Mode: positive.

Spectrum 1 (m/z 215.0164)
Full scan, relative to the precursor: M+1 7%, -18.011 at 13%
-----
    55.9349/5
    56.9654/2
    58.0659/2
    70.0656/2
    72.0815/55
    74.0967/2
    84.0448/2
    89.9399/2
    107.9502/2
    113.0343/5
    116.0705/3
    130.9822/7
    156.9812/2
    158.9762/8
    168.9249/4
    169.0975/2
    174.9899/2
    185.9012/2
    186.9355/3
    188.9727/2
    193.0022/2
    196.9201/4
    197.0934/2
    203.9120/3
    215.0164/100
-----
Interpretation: Composition C6H8NaO7+; not identified further. This scan alone may not settle the call. tR 140 s. Energy setting: 40.

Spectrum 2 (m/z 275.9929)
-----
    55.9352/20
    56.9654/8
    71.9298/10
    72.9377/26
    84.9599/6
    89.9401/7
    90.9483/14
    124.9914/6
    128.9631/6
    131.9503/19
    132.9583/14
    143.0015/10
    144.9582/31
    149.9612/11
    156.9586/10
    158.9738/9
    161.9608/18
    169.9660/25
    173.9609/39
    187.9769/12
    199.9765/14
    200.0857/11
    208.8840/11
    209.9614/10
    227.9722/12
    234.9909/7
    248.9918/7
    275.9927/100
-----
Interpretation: Reads as inorganic or metal-containing ion. Estimated probability 0.80. tR 140 s. Energy setting: 40.

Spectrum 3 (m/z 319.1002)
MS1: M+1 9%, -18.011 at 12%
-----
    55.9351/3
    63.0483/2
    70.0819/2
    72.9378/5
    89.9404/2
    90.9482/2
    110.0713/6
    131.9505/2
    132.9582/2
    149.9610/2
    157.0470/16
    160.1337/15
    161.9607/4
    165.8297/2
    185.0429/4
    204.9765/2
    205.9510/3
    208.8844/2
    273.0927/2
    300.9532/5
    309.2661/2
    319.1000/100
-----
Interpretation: Ion formula probably C11H20NaO9+. The call may need more than this one scan. tR 140 s. Energy setting: 40.

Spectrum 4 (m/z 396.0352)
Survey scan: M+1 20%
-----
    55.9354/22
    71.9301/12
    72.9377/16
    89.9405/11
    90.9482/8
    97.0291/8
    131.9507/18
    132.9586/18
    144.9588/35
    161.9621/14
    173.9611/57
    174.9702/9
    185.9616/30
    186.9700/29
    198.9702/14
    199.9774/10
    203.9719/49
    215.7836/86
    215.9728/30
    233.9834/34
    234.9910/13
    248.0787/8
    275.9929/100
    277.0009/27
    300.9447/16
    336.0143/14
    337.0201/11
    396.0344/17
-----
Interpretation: Reads as inorganic or metal-containing ion. Estimated probability 0.80. tR 140 s. Energy setting: 40.

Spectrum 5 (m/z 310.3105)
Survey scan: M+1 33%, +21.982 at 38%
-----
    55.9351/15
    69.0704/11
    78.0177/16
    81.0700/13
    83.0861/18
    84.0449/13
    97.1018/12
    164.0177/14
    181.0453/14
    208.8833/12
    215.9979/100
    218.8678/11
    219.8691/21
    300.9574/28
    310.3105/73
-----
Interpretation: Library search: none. No confident formula. Small ions: 97.1018 C7H13+, 84.0449 C4H6NO+, 83.0861 C6H11+, 81.0700 C6H9+, 69.0704 C5H9+. tR 140 s. Energy setting: 40.

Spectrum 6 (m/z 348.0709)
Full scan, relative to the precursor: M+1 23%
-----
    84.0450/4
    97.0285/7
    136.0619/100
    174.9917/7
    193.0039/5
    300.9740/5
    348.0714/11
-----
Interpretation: Likely adenosine 5'-monophosphate, Nc1ncnc2c1ncn2C1OC(COP(=O)(O)O)C(O)C1O (C10H14N5O7P, [M+H]+). Likely class: Purine nucleotides. Estimated probability 0.74. tR 140 s. Energy setting: 40.
Possible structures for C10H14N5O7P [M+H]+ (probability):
  adenosine 5'-monophosphate, Nc1ncnc2c1ncn2C1OC(COP(=O)(O)O)C(O)C1O 74%
  2'-Adenylic acid, Nc1ncnc2c1ncn2C1OC(CO)C(O)C1OP(=O)(O)O 5%
  something else 21%
Peaks:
  97.0285: C5H5O2+
  136.0619: C5H6N5+ protonated adenine
  174.9917: C4H4N2O4P+
  348.0714: C10H15N5O7P+ precursor

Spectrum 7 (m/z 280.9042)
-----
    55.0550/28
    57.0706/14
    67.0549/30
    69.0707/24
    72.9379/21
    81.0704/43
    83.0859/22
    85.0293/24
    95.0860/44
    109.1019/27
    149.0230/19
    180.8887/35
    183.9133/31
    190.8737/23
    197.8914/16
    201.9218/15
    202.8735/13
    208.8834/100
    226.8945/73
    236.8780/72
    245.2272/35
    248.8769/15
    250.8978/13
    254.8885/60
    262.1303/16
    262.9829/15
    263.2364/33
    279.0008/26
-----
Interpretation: Reads as inorganic or metal-containing ion. Estimated probability 0.80. The spectrum may be mixed. tR 140 s. Energy setting: 40.

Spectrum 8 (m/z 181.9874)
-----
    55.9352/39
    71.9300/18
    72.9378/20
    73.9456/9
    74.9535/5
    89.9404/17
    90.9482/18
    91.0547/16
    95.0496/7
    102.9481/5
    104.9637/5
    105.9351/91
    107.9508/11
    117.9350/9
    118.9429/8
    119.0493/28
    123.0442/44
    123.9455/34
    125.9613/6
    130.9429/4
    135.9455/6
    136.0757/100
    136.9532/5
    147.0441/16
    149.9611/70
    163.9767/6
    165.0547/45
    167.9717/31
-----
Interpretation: Reads as inorganic or metal-containing ion. Estimated probability 0.80. The spectrum may be mixed. tR 140 s. Energy setting: 40.

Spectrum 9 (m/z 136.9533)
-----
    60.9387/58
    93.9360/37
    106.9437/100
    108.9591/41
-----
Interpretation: Reads as inorganic or metal-containing ion. Estimated probability 0.80. The spectrum may be mixed. tR 140 s. Energy setting: 40.

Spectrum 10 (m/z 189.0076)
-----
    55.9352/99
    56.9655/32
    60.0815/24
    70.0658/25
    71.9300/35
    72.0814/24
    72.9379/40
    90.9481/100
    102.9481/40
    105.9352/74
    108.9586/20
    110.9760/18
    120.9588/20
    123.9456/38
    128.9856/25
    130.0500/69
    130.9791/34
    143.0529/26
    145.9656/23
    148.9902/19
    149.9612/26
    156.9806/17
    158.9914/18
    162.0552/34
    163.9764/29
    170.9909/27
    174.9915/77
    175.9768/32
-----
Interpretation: Reads as inorganic or metal-containing ion. Estimated probability 0.80. The spectrum may be mixed. tR 140 s. Energy setting: 40.

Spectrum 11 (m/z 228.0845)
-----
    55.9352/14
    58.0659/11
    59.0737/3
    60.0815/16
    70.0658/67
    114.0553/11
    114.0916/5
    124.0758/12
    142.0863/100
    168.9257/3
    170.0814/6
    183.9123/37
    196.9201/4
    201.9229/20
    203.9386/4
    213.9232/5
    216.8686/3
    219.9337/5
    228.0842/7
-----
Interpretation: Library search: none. No confident formula. Small ions: 114.0553 C5H8NO2+, 70.0658 C4H8N+, 60.0815 C3H10N+, 58.0659 C3H8N+. The spectrum may be mixed. tR 140 s. Energy setting: 40.

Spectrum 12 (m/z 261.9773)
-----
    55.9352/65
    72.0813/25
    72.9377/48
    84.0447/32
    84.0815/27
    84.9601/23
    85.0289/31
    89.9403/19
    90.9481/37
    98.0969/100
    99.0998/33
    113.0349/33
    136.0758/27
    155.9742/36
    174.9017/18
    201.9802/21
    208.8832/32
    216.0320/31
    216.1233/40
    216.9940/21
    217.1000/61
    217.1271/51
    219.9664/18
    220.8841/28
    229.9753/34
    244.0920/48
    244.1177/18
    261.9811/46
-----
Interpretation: Reads as inorganic or metal-containing ion. This scan alone may not settle the call. Estimated probability 0.78. The spectrum may be mixed. tR 140 s. Energy setting: 40.

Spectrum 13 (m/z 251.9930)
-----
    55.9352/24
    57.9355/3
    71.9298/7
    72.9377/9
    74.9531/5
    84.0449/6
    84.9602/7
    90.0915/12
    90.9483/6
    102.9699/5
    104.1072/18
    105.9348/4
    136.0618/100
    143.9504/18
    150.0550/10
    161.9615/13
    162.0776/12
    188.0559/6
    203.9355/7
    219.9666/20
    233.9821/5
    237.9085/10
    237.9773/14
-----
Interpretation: Reads as inorganic or metal-containing ion. Estimated probability 0.80. The spectrum may be mixed. tR 140 s. Energy setting: 40.

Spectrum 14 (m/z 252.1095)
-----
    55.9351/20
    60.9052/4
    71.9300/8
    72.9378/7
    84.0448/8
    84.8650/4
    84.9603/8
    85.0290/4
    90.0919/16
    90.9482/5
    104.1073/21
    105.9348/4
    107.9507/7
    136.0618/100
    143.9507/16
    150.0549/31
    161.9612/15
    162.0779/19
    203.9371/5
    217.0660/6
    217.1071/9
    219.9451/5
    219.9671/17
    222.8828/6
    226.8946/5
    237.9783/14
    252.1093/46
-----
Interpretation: Ion formula probably C10H14N5O3+. This scan alone may not settle the call. Estimated probability 0.84. The spectrum may be mixed. tR 141 s. Energy setting: 40.
Possible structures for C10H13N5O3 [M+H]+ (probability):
  cordycepin, Nc1ncnc2c1ncn2C1OC(CO)CC1O 8%
  Oxetanocin A, Nc1ncnc2c1ncn2C1OC(CO)C1CO 4%
  something else 88%
Peaks:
  84.0448: C4H6NO+
  136.0618: C5H6N5+
  150.0549: C8H8NO2+
  162.0779: C7H8N5+ loss of C3H6O3
  252.1093: C10H14N5O3+ precursor

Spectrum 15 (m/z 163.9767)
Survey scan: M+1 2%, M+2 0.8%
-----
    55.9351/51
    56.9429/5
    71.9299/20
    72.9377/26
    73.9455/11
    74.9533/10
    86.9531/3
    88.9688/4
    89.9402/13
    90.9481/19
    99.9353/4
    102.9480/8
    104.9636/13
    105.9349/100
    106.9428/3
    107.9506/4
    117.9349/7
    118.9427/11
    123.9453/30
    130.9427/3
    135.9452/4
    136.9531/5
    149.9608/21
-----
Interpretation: Reads as inorganic or metal-containing ion. Estimated probability 0.80. tR 141 s. Energy setting: 40.

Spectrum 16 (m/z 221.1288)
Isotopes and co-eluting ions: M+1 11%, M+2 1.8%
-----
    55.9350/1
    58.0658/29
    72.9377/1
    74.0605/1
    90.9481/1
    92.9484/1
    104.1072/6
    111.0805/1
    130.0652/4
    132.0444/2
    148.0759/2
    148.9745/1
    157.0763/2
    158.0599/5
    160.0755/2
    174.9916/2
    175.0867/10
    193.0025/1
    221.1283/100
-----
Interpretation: Ion C12H17N2O2+, likely [M+H]+ of C12H16N2O2; structure open. Estimated probability 0.76. tR 141 s. Energy setting: 40.
Possible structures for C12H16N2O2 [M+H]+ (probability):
  O=c1cccc2n1CC1CC2CN(CO)C1 46%
  C[N+]1([O-])CC2CC(C1)c1cccc(=O)n1C2 3%
  something else 51%
Peaks:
  58.0658: C3H8N+
  74.0605: C3H8NO+
  130.0652: C9H8N+ loss of C3H9NO2
  132.0444: C8H6NO+ loss of C4H11NO
  148.0759: C9H10NO+ loss of C3H7NO
  157.0763: C10H9N2+ loss of C2H8O2
  158.0599: C10H8NO+ loss of C2H9NO
  160.0755: C10H10NO+ loss of C2H7NO
  175.0867: C10H11N2O+ loss of C2H6O
  221.1283: C12H17N2O2+ precursor

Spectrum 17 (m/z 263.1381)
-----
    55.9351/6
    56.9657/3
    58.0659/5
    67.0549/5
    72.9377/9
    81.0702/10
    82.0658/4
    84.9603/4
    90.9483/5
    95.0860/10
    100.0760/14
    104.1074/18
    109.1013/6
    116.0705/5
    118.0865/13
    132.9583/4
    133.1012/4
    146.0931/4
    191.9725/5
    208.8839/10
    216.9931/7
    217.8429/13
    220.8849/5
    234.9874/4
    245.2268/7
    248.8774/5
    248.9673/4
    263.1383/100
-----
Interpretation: Ion formula probably C14H19N2O3+. The call may need more than this one scan. Estimated probability 0.55. The spectrum may be mixed. tR 141 s. Energy setting: 40.
Peaks:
  58.0659: C3H8N+
  67.0549: C5H7+
  81.0702: C6H9+
  82.0658: C5H8N+
  95.0860: C7H11+
  100.0760: C5H10NO+
  104.1074: C5H14NO+
  109.1013: C8H13+
  116.0705: C5H10NO2+
  118.0865: C5H12NO2+
  133.1012: C10H13+
  263.1383: C14H19N2O3+ precursor

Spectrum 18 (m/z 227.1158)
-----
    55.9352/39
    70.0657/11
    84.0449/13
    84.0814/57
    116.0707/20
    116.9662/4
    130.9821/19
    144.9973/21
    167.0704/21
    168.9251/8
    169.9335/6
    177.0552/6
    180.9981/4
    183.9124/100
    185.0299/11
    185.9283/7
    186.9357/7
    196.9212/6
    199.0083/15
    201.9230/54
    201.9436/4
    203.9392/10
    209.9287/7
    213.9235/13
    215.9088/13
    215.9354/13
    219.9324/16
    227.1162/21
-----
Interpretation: Composition C12H16N2NaO+; not identified further. This ion alone may not settle the call. Some main peaks are unassigned, so the spectrum may be mixed. The spectrum may be mixed. tR 141 s. Energy setting: 40.

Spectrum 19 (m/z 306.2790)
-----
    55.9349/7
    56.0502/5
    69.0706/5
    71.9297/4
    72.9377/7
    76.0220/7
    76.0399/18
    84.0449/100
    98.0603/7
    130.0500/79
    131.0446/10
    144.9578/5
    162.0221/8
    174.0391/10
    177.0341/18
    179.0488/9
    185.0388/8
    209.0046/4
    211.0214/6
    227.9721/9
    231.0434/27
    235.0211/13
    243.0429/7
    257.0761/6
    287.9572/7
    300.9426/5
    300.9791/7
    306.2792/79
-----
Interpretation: Ion formula probably C20H36NO+. This ion alone may not settle the call. The spectrum may be mixed. tR 141 s. Energy setting: 40.

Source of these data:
Organism or sample type: Triticum aestivum
Acquired on: Thermo Q Exactive HF-X Orbitrap
Sample: strain: Zhoumai 22; extract: 80% methanol; material: grain; method: positive polarity, C18; sample source: wheat grains; chromatography: Reversed phase; Thermo Hypersil GOLD C18 (100 x 2.1mm, 1.9um)
Study: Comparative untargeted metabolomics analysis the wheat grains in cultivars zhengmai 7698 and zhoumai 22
